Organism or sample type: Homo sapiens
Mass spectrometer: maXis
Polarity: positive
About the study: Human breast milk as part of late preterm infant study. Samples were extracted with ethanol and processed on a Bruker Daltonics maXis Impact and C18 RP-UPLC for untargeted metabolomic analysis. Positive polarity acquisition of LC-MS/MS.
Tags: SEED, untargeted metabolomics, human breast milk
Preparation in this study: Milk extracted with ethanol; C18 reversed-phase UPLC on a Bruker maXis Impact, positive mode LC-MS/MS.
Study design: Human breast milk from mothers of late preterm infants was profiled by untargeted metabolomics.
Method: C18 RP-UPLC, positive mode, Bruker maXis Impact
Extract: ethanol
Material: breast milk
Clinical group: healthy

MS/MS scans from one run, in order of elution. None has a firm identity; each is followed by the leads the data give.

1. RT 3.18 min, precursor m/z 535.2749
mz:151.0519 rel:5
mz:152.0344 rel:4
mz:169.0588 rel:19 id:C5H10N2NaO3+
mz:170.0593 rel:4
mz:262.1049 rel:4
mz:279.1323 rel:100
mz:280.1355 rel:10
mz:281.1354 rel:2
mz:301.1116 rel:6 id:C9H18N4NaO6+
Identity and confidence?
Ion formula probably C24H40N4NaO8+. Class: Carboxylic acids and derivatives. Estimated probability 0.80.

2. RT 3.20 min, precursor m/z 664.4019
mz:86.0930 rel:5
mz:183.1489 rel:24
mz:184.1532 rel:7
mz:211.1427 rel:31 id:C9H17N5O+•
mz:212.1391 rel:9 id:C10H18N3O2+
mz:226.1211 rel:18
mz:229.1591 rel:24 id:C16H21O+
mz:230.1607 rel:6
mz:295.1754 rel:6
mz:323.1731 rel:29
mz:339.1972 rel:6
mz:408.2626 rel:7
mz:436.2549 rel:36
mz:437.2585 rel:7
mz:454.2715 rel:9 id:C26H36N3O4+
mz:551.3197 rel:50 id:C26H43N6O7+
mz:552.3267 rel:24 id:C28H46N3O8+
mz:553.3332 rel:5 id:C26H45N6O7+
mz:622.0315 rel:100
mz:623.0319 rel:8
mz:664.4016 rel:45 id:C32H54N7O8+ (precursor)
What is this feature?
Ion C32H54N7O8+, likely [M+H]+ of C32H53N7O8; structure open. A better scan would help confirm this. Estimated probability 0.76.

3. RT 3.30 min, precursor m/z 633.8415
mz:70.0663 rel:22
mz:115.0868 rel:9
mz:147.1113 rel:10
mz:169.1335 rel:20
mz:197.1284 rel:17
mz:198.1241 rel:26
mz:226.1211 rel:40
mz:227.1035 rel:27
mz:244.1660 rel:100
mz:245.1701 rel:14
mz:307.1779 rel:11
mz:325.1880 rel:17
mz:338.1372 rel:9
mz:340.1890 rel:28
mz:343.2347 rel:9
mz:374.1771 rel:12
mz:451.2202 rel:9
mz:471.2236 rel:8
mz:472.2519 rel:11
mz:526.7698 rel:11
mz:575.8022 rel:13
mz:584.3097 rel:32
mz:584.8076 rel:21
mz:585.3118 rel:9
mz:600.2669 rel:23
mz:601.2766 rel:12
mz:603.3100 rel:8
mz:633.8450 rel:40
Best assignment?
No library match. Formula: undetermined. Small ions: 115.0868 C5H11N2O+, 70.0663 C4H8N+.

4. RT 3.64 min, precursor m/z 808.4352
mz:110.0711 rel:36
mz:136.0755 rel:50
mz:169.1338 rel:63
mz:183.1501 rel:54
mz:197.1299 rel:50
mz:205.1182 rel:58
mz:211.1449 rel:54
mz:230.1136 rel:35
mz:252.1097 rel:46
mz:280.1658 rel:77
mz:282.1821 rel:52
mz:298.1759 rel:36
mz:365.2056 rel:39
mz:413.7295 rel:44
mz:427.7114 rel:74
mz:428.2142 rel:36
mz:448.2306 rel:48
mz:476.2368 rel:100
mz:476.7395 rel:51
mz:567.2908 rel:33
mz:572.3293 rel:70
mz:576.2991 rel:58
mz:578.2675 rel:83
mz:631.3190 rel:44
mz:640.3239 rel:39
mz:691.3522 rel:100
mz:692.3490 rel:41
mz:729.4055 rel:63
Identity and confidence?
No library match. Formula: undetermined. Small ions: 110.0711 C5H8N3+.

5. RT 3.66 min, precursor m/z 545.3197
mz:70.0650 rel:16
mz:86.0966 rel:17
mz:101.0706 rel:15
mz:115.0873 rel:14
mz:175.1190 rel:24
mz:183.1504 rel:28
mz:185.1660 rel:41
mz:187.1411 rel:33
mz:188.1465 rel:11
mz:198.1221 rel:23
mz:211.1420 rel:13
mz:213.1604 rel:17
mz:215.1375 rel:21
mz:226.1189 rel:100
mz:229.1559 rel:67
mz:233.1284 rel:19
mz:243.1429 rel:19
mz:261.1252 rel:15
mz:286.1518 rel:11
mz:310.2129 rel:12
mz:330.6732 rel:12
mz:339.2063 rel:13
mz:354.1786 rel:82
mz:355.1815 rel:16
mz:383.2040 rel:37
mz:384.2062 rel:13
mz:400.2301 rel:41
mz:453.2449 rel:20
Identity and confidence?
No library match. Formula: undetermined. Small ions: 115.0873 C5H11N2O+, 101.0706 C4H9N2O+, 86.0966 C5H12N+, 70.0650 C4H8N+.

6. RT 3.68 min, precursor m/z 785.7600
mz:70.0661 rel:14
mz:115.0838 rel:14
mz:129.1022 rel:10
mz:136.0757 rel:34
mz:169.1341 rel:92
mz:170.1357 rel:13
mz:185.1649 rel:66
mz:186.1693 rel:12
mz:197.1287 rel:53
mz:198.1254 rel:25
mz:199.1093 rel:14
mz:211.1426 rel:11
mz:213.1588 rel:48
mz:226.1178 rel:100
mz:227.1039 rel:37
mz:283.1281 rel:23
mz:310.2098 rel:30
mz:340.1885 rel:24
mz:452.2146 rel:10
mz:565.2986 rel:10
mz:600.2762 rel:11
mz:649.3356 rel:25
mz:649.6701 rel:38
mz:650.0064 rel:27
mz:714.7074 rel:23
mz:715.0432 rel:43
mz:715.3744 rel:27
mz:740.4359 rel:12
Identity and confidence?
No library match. Formula: undetermined. Small ions: 70.0661 C4H8N+.

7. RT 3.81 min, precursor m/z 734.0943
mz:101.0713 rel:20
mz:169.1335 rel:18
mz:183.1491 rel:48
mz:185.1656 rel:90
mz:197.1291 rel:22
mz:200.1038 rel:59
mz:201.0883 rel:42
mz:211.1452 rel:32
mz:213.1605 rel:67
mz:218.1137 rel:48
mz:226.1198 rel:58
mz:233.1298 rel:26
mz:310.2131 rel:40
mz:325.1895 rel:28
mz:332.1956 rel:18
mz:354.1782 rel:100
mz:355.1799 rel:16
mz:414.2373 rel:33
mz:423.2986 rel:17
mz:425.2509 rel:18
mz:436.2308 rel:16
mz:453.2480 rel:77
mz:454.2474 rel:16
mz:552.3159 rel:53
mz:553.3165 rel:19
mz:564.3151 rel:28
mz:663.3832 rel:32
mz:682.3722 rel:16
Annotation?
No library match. Formula: undetermined. Small ions: 101.0713 C4H9N2O+.

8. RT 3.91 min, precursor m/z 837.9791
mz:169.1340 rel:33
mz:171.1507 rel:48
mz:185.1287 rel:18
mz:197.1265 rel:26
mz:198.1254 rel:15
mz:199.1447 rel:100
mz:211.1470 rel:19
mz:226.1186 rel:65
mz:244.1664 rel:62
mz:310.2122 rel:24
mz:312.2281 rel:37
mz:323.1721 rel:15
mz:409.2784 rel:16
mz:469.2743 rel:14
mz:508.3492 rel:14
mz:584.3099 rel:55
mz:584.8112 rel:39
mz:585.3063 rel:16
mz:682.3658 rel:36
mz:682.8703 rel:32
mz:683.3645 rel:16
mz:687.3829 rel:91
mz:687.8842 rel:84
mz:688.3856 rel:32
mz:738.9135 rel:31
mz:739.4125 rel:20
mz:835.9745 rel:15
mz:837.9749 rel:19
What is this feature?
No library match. Formula: undetermined. Small ions: 171.1507 C9H19N2O+.

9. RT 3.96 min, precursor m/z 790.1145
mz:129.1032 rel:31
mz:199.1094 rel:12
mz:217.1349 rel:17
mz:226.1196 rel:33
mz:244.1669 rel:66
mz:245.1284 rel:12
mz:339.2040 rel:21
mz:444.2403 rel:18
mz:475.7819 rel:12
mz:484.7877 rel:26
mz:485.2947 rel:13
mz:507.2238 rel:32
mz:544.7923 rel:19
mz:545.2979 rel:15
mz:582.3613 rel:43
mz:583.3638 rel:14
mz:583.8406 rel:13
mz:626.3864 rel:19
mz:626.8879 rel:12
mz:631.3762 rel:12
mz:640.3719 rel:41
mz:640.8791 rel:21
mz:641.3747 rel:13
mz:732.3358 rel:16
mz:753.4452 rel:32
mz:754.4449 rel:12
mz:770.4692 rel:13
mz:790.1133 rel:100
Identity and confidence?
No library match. Formula: undetermined. Small ions: 129.1032 C6H13N2O+.

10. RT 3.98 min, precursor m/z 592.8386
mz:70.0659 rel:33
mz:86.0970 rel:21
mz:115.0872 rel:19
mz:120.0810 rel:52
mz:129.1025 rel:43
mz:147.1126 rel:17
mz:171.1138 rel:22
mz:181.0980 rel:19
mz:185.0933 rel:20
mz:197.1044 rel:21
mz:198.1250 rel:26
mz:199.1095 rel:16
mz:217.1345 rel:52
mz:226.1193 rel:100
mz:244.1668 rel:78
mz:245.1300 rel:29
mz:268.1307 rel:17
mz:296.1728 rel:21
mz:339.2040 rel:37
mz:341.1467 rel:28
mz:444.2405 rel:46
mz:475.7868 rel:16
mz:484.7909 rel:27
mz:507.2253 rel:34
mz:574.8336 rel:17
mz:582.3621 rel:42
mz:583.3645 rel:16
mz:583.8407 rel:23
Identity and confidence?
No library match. Formula: undetermined. Small ions: 147.1126 C6H15N2O2+, 120.0810 C8H10N+, 115.0872 C5H11N2O+, 86.0970 C5H12N+, 70.0659 C4H8N+.

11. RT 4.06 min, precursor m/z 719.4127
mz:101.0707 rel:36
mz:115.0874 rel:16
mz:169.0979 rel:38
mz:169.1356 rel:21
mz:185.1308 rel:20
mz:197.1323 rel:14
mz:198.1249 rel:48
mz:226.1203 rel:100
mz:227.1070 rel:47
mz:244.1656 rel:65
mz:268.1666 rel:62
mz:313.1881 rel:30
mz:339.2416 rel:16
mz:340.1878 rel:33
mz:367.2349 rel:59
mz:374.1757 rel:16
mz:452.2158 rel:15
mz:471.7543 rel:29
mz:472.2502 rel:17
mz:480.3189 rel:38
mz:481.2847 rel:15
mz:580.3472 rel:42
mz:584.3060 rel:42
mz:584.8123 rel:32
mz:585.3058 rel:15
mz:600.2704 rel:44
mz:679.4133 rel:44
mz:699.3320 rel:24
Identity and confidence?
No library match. Formula: undetermined. Small ions: 115.0874 C5H11N2O+, 101.0707 C4H9N2O+.

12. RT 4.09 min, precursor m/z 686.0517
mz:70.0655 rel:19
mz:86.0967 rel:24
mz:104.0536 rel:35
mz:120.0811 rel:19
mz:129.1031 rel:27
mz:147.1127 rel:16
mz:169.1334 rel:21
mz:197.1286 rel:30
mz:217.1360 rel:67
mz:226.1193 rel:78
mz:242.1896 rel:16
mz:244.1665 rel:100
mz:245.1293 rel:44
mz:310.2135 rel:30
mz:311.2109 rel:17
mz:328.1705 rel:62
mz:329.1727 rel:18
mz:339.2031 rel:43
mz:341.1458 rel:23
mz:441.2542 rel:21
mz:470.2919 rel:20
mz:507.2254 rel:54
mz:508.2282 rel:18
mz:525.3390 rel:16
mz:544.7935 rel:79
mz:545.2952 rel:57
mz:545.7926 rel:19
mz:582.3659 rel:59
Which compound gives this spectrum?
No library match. Formula: undetermined. Small ions: 147.1127 C6H15N2O2+, 129.1031 C6H13N2O+, 120.0811 C8H10N+, 86.0967 C5H12N+, 70.0655 C4H8N+.

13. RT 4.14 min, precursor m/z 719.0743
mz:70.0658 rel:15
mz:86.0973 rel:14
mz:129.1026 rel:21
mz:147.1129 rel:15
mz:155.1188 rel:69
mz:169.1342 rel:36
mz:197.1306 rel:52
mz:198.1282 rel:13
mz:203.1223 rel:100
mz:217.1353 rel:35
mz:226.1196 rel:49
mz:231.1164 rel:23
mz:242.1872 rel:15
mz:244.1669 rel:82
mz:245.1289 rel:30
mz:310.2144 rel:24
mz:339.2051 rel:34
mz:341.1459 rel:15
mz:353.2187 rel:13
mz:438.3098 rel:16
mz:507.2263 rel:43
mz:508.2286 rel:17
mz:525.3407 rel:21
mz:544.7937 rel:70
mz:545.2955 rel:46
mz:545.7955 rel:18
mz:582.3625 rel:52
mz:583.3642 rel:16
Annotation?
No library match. Formula: undetermined. Small ions: 155.1188 C8H15N2O+, 147.1129 C6H15N2O2+, 86.0973 C5H12N+, 70.0658 C4H8N+.

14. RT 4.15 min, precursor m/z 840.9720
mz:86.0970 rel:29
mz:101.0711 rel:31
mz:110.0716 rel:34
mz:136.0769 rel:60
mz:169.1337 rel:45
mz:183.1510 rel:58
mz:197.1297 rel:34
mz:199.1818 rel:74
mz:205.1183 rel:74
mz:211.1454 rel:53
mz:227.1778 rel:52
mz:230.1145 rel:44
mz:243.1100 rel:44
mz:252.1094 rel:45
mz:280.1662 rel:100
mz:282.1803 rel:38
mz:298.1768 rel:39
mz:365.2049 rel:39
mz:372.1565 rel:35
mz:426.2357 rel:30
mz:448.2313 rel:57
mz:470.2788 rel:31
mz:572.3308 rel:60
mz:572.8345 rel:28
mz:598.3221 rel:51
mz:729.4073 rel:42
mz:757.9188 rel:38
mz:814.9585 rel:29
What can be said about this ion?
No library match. Formula: undetermined. Small ions: 136.0769 C8H10NO+, 101.0711 C4H9N2O+, 86.0970 C5H12N+.

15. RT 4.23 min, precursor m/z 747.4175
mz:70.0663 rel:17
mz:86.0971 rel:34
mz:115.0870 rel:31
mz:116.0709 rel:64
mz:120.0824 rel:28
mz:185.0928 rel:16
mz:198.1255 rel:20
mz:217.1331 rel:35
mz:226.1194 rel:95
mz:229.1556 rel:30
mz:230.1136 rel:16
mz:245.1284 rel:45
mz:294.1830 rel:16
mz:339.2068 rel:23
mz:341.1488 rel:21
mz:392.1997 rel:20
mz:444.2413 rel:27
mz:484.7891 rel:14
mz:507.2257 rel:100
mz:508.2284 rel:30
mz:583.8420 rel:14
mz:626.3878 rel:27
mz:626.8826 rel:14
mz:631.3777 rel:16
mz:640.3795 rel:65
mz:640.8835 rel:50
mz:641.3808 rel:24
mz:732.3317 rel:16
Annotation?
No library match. Formula: undetermined. Small ions: 116.0709 C5H10NO2+, 115.0870 C5H11N2O+, 86.0971 C5H12N+, 70.0663 C4H8N+.

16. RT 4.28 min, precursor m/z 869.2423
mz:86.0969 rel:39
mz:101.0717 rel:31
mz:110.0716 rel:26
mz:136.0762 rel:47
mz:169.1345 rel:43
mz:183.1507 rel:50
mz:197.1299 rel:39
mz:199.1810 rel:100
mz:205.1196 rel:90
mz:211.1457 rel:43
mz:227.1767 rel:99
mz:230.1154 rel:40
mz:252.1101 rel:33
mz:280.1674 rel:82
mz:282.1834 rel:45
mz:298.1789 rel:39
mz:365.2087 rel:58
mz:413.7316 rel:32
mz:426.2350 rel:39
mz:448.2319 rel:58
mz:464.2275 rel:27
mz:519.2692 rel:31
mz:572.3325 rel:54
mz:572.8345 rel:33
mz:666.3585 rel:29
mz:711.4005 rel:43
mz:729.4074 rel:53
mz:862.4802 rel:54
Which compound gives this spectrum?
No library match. Formula: undetermined. Small ions: 169.1345 C9H17N2O+, 101.0717 C4H9N2O+, 86.0969 C5H12N+.

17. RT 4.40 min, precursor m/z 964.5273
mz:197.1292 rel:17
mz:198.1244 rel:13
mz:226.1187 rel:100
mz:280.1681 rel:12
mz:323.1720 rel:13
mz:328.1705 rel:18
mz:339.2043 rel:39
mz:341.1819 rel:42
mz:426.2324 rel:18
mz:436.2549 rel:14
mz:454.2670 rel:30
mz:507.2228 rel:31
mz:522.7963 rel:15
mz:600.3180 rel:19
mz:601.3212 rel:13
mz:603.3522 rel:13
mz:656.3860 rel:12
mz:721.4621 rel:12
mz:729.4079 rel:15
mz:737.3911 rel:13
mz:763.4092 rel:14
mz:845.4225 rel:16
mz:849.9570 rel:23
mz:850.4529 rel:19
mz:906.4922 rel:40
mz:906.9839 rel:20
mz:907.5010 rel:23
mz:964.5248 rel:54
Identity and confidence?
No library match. Formula: undetermined.

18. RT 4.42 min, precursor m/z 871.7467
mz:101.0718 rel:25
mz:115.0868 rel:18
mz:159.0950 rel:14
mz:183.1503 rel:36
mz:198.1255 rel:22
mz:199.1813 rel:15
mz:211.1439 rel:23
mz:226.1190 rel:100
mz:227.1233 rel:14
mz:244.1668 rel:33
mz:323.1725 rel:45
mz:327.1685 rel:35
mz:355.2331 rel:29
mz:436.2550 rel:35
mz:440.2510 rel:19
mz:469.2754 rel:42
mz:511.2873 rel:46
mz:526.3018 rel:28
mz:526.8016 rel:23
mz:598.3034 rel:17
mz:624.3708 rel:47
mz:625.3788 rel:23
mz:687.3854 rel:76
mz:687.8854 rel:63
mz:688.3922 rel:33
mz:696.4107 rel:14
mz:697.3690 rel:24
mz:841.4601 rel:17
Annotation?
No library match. Formula: undetermined. Small ions: 115.0868 C5H11N2O+, 101.0718 C4H9N2O+.

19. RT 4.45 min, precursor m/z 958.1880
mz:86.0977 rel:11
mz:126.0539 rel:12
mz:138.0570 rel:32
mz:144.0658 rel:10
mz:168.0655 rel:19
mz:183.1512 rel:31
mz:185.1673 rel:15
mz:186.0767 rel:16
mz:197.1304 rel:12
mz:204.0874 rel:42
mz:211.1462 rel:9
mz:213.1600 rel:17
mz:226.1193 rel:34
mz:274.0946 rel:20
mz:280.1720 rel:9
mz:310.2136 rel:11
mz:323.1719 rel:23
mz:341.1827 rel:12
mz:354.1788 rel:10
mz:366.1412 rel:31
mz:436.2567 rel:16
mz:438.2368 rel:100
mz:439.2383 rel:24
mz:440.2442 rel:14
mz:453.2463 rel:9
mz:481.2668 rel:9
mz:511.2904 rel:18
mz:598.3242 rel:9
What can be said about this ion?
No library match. Formula: undetermined. Small ions: 144.0658 C6H10NO3+, 86.0977 C5H12N+.
